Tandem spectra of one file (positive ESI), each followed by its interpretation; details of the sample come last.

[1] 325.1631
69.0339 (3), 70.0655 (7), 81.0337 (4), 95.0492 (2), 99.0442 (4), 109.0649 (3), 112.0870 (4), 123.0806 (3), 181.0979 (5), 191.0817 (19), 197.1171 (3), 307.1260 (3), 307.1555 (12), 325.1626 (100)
By mass alone: 112.0870 C5H10N3+, 109.0649 C7H9O+, 99.0442 C5H7O2+, 95.0492 C6H7O+, 81.0337 C5H5O+, 70.0655 C4H8N+, 69.0339 C4H5O+. Eluted at 2.0 min.

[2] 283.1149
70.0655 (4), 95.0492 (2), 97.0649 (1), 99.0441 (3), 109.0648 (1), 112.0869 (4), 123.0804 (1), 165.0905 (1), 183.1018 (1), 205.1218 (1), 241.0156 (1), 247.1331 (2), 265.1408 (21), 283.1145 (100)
By mass alone: 112.0869 C5H10N3+, 109.0648 C7H9O+, 99.0441 C5H7O2+, 95.0492 C6H7O+, 70.0655 C4H8N+. Eluted at 2.0 min.

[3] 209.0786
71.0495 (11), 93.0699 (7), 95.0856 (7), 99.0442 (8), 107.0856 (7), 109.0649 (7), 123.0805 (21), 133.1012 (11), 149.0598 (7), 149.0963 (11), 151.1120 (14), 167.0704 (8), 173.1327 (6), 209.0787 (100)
By mass alone: 109.0649 C7H9O+, 107.0856 C8H11+, 99.0442 C5H7O2+, 95.0856 C7H11+, 93.0699 C7H9+, 71.0495 C4H7O+. Eluted at 2.0 min.

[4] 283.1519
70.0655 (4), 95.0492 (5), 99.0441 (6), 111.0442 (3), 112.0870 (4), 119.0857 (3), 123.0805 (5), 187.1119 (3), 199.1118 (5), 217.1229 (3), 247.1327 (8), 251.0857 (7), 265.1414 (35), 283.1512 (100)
Neutral losses: H2O to 265.1414. By mass alone: 119.0857 C9H11+, 112.0870 C5H10N3+, 99.0441 C5H7O2+, 70.0655 C4H8N+. Eluted at 2.1 min.

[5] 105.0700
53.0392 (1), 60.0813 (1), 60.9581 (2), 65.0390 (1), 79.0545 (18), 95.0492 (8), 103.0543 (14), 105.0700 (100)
Ion formula C8H9+; adduct and structure open. Eluted at 2.1 min.

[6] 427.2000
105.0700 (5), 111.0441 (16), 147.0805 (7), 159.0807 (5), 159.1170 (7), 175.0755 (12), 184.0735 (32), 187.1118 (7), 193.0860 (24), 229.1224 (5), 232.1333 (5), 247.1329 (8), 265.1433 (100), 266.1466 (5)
Probably not a sample metabolite as such: calcium adduct ion, CaC18H33N3O6+. Eluted at 2.1 min.

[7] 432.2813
87.0442 (6, C4H7O2+), 89.0598 (100, C4H9O2+), 133.0860 (63), 177.1123 (18, C8H17O4+), 270.1693 (3), 415.2542 (12, C18H39O10+ (NH3 lost))
[M+NH4]+ of C18H38O10, probably Nonaethylene glycol, OCCOCCOCCOCCOCCOCCOCCOCCOCCO. Class: Organooxygen compounds. Eluted at 2.1 min.
Candidates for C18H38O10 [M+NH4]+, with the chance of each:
  Nonaethylene glycol, OCCOCCOCCOCCOCCOCCOCCOCCOCCO 0.88
  other 0.12

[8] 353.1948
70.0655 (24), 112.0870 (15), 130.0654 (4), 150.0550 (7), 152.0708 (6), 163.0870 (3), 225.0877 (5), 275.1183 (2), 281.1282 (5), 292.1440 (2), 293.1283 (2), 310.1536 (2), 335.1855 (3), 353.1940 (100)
Neutral losses: H2O to 335.1855. By mass alone: 152.0708 C8H10NO2+, 130.0654 C9H8N+, 112.0870 C5H10N3+, 70.0655 C4H8N+. Eluted at 2.1 min.

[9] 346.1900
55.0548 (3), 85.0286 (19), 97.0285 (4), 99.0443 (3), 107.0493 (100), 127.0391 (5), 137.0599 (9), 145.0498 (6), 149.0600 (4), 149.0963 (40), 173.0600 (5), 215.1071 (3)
By mass alone: 149.0963 C10H13O+, 127.0391 C6H7O3+, 107.0493 C7H7O+, 85.0286 C4H5O2+. Eluted at 2.1 min.

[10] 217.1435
55.0548 (61, C4H7+ (C7H14O4 lost)), 57.0340 (27, C3H5O+ (C8H16O3 lost)), 67.0546 (16, C5H7+ (C6H14O4 lost)), 69.0703 (15, C5H9+ (C6H12O4 lost)), 79.0545 (35, C6H7+ (C5H14O4 lost)), 81.0701 (19, C6H9+ (C5H12O4 lost)), 83.0857 (36, C6H11+ (C5H10O4 lost)), 97.1013 (100, C7H13+ (C4H8O4 lost)), 107.0856 (39, C8H11+ (C3H10O4 lost)), 119.0856 (7, C9H11+ (C2H10O4 lost)), 125.0962 (60), 143.1068 (7, C8H15O2+ (C3H6O2 lost)), 173.1327 (8), 217.1443 (75, C11H21O4+ (precursor))
Tentatively the lipid MG 8:0;O (C11H22O5, [M+H-H2O]+). Eluted at 2.2 min.

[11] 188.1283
79.0544 (10, C6H7+ (C3H11NO3 lost)), 81.0701 (13, C6H9+ (C3H9NO3 lost)), 83.0857 (21, C6H11+ (C3H7NO3 lost)), 93.0699 (10, C7H9+ (C2H9NO3 lost)), 95.0855 (10, C7H11+ (C2H7NO3 lost)), 97.1013 (32, C7H13+ (C2H5NO3 lost)), 107.0856 (37, C8H11+ (CH7NO3 lost)), 123.0805 (19), 124.1121 (13, C8H14N+ (CH2O2 + H2O lost)), 125.0961 (44), 135.0805 (26, C9H11O+ (2 H2O + NH3 lost)), 142.1228 (22, C8H16NO+ (CH2O2 lost)), 153.0911 (23, C9H13O2+ (H2O + NH3 lost)), 170.1177 (100, C9H16NO2+ (H2O lost))
Tentatively 9-amino-9-oxononanoic acid, NC(=O)CCCCCCCC(=O)O (C9H17NO3, [M+H]+). Class: Fatty Acyls. Eluted at 2.2 min.
Candidates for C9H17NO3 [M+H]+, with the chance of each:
  9-amino-9-oxononanoic acid, NC(=O)CCCCCCCC(=O)O 0.51
  8-amino-7-oxononanoic acid, CC(N)C(=O)CCCCCC(=O)O 0.07
  8-amino-2-methyl-8-oxooctanoic acid, CC(CCCCCC(N)=O)C(=O)O 0.05
  other 0.37

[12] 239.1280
85.0650 (10, C5H9O+ (C8H10O3 lost)), 95.0492 (11, C6H7O+ (C7H12O3 lost)), 99.0442 (12, C5H7O2+ (C8H12O2 lost)), 109.0650 (9, C7H9O+ (C6H10O3 lost)), 111.0806 (100, C7H11O+ (C6H8O3 lost)), 123.0805 (11), 125.0961 (13), 144.0809 (49), 161.0963 (10, C11H13O+ (C2H6O3 lost)), 175.1118 (9, C12H15O+ (CH2O2 + H2O lost)), 179.1068 (9, C11H15O2+ (C2H4O2 lost)), 203.1067 (8, C13H15O2+ (2 H2O lost)), 221.1171 (13, C13H17O3+ (H2O lost)), 239.1257 (35, C13H19O4+ (precursor))
Ion formula probably C13H19O4+. Possibly formed in the source. Eluted at 2.2 min.

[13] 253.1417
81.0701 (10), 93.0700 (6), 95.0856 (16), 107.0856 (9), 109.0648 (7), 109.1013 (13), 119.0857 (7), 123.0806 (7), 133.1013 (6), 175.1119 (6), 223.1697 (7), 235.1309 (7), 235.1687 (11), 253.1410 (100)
Neutral losses: H2O to 235.1309. By mass alone: 119.0857 C9H11+, 109.1013 C8H13+, 109.0648 C7H9O+, 107.0856 C8H11+, 95.0856 C7H11+, 93.0700 C7H9+, 81.0701 C6H9+. Eluted at 2.2 min.

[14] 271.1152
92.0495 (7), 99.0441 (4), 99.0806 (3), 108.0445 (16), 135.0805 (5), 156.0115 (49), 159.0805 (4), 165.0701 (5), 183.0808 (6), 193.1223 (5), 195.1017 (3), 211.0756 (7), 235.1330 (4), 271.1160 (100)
Ion formula C11H20NaO6+; adduct and structure open. This ion alone may not settle the call. Eluted at 2.2 min.

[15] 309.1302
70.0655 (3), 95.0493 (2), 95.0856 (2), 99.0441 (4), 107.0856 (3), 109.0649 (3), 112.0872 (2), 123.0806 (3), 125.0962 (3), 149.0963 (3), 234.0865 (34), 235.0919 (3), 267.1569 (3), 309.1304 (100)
By mass alone: 149.0963 C10H13O+, 109.0649 C7H9O+, 107.0856 C8H11+, 99.0441 C5H7O2+, 95.0856 C7H11+, 95.0493 C6H7O+, 70.0655 C4H8N+. Formula candidates: C12H25N2O3S2+ (87% of fragment height). Eluted at 2.2 min.

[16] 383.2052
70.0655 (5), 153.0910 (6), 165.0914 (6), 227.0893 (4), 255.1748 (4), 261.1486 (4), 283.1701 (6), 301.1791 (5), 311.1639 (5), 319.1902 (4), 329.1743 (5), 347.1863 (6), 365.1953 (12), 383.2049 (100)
Neutral losses: H2O to 365.1953, 3 H2O to 329.1743, CH2O2 + H2O to 319.1902. By mass alone: 70.0655 C4H8N+. Eluted at 2.2 min.

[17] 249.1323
55.0548 (16, C4H7+ (C7H14O6 lost)), 69.0702 (14, C5H9+ (C6H12O6 lost)), 83.0857 (100, C6H11+ (C5H10O6 lost)), 93.0700 (5, C7H9+ (C4H12O6 lost)), 95.0856 (5, C7H11+ (C4H10O6 lost)), 111.0805 (54, C7H11O+ (C4H10O5 lost)), 129.0910 (12, C7H13O2+ (C4H8O4 lost)), 131.0856 (6, C10H11+ (CH10O6 lost)), 139.0754 (8, C8H11O2+ (C3H10O4 lost)), 157.0861 (29, C8H13O3+ (C3H8O3 lost)), 159.0806 (7, C11H11O+ (H10O5 lost)), 175.0966 (81, C8H15O4+ (C3H6O2 lost)), 213.1122 (73, C11H17O4+ (2 H2O lost)), 231.1224 (37, C11H19O5+ (H2O lost))
Tentatively the lipid MG 8:1;O2 (C11H20O6, [M+H]+). Eluted at 2.2 min.

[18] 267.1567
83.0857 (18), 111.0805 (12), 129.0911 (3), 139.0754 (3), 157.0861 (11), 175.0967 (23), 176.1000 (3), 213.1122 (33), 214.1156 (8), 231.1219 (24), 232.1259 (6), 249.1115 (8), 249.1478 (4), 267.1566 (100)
Ion C13H24NaO4+, likely [M+Na]+ of C13H24O4; structure open. Eluted at 2.2 min.

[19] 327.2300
95.0493 (3, C6H7O+), 99.0442 (4, C5H7O2+), 109.0650 (4, C7H9O+), 123.0441 (3, C7H7O2+), 123.0806 (3), 175.0392 (9, C10H7O3+ (C7H24N2O lost)), 191.1548 (8, C12H19N2+ (C5H12O4 lost)), 219.1503 (4), 237.1600 (29, C13H21N2O2+ (C4H10O2 lost)), 273.1970 (3, C17H25N2O+ (3 H2O lost)), 291.2065 (31, C17H27N2O2+ (2 H2O lost)), 309.2169 (60, C17H29N2O3+ (H2O lost)), 310.2213 (4), 327.2279 (100, C17H31N2O4+ (precursor))
Ion formula probably C17H31N2O4+. Eluted at 2.3 min.

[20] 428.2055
70.0656 (9, C4H8N+), 85.0286 (14, C4H5O2+), 86.0965 (13, C5H12N+), 98.9754 (10), 104.1071 (90, C5H14NO+), 158.9967 (10), 167.0706 (9, C9H11O3+), 184.0735 (100, C5H15NO4P+), 219.1017 (9, C13H15O3+), 233.1176 (13, C14H17O3+ (C3H18NO6P lost)), 249.1119 (23, C14H17O4+ (C3H18NO5P lost)), 256.1295 (13, C13H20O5+•), 320.1014 (27), 428.2024 (19, C17H35NO9P+ (precursor))
Likely the lipid LPC 9:1;O2 (C17H34NO9P, [M+H]+). Eluted at 2.3 min.

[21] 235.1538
55.0548 (29, C4H7+ (C7H16O5 lost)), 57.0340 (4), 67.0546 (8, C5H7+ (C6H16O5 lost)), 69.0339 (6, C4H5O+ (C7H18O4 lost)), 69.0703 (7, C5H9+ (C6H14O5 lost)), 79.0545 (19, C6H7+ (C5H16O5 lost)), 81.0701 (11, C6H9+ (C5H14O5 lost)), 83.0494 (3), 83.0857 (28, C6H11+ (C5H12O5 lost)), 97.1013 (93, C7H13+ (C4H10O5 lost)), 107.0856 (31, C8H11+ (C3H12O5 lost)), 125.0962 (100), 143.1068 (27, C8H15O2+ (C3H8O3 lost)), 217.1437 (48, C11H21O4+ (H2O lost))
Tentatively the lipid MG 8:0;O (C11H22O5, [M+H]+). Eluted at 2.3 min.

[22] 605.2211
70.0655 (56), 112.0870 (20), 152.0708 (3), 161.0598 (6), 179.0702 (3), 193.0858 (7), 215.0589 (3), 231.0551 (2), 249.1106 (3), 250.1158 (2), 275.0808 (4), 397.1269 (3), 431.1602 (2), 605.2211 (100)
By mass alone: 152.0708 C8H10NO2+, 112.0870 C5H10N3+, 70.0655 C4H8N+. Eluted at 2.3 min.

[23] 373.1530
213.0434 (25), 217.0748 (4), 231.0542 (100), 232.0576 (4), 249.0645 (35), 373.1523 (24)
Reads as metal adduct ion. Eluted at 2.3 min.

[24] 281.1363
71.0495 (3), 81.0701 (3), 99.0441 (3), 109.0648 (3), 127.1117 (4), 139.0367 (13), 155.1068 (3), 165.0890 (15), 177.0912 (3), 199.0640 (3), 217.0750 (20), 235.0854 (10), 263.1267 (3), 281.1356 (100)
Neutral losses: H2O to 263.1267. By mass alone: 155.1068 C9H15O2+, 109.0648 C7H9O+, 99.0441 C5H7O2+, 81.0701 C6H9+, 71.0495 C4H7O+. Eluted at 2.3 min.

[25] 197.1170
81.0701 (20, C6H9+ (C5H8O3 lost)), 107.0856 (31, C8H11+ (C3H6O3 lost)), 109.0649 (28, C7H9O+ (C4H8O2 lost)), 133.1013 (61), 135.1169 (31, C10H15+ (CH2O3 lost)), 137.0599 (30, C8H9O2+ (C3H8O lost)), 137.0962 (26, C9H13O+ (C2H4O2 lost)), 151.0392 (31), 151.1119 (25, C10H15O+ (CH2O2 lost)), 161.0963 (38, C11H13O+ (2 H2O lost)), 175.0281 (21), 179.1068 (100, C11H15O2+ (H2O lost)), 179.1545 (46), 197.1174 (52, C11H17O3+ (precursor))
[M+H]+ of C11H16O3, probably Loliolide, CC1(C)CC(O)CC2(C)OC(=O)C=C12. Class: Benzofurans. Eluted at 2.3 min.
Candidates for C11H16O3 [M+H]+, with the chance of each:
  Loliolide, CC1(C)CC(O)CC2(C)OC(=O)C=C12 0.80
  other 0.20

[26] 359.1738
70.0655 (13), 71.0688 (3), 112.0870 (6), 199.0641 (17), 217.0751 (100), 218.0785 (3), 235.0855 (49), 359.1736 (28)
Reads as metal adduct ion. Eluted at 2.4 min.

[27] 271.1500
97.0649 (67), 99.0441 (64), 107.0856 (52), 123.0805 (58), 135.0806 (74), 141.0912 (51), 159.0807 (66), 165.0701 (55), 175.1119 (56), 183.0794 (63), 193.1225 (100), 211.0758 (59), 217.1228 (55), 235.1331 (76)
By mass alone: 107.0856 C8H11+. Eluted at 2.4 min.

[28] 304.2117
81.0701 (30, C6H9+), 97.0649 (36, C6H9O+), 99.0441 (46, C5H7O2+), 107.0857 (39, C8H11+ (C7H19NO5 lost)), 125.0963 (45), 137.0598 (52, C8H9O2+ (C7H21NO3 lost)), 139.0391 (35, C7H7O3+ (C8H23NO2 lost)), 149.0961 (30, C10H13O+ (C5H17NO4 lost)), 155.1067 (29, C9H15O2+ (C6H15NO3 lost)), 163.1119 (49, C11H15O+ (C4H15NO4 lost)), 172.1333 (100, C9H18NO2+ (C6H12O3 lost)), 249.1851 (43), 251.1282 (37), 269.1382 (41)
Tentatively the lipid CAR 8:0;O (C15H29NO5, [M+H]+). This scan alone may not settle the call. Eluted at 2.4 min.

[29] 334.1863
85.0286 (18, C4H5O2+), 95.0856 (15, C7H11+), 97.0285 (18, C5H5O2+), 99.0442 (17, C5H7O2+), 125.0962 (17), 127.0390 (21, C6H7O3+), 127.0756 (16, C7H11O2+), 137.0599 (28, C8H9O2+ (C7H19NO5 lost)), 154.1228 (32, C9H16NO+ (C6H12O6 lost)), 155.1069 (47, C9H15O2+ (C6H13NO5 lost)), 167.0705 (29, C9H11O3+ (C6H17NO4 lost)), 172.1334 (100, C9H18NO2+ (C6H10O5 lost)), 189.1122 (17, C9H17O4+ (C6H11NO3 lost)), 281.1745 (20)
Ion C15H28NO7+, likely [M+H]+ of C15H27NO7; structure open. Eluted at 2.4 min.

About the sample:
Organism: Homo sapiens
Acquired on: Q Exactive
Sample metadata: material: feces; extract: ethanol-water (9:1); method: C18 positive ESI, Q Exactive; clinical group: healthy
Data set: Amerindians UrbanizationGradient
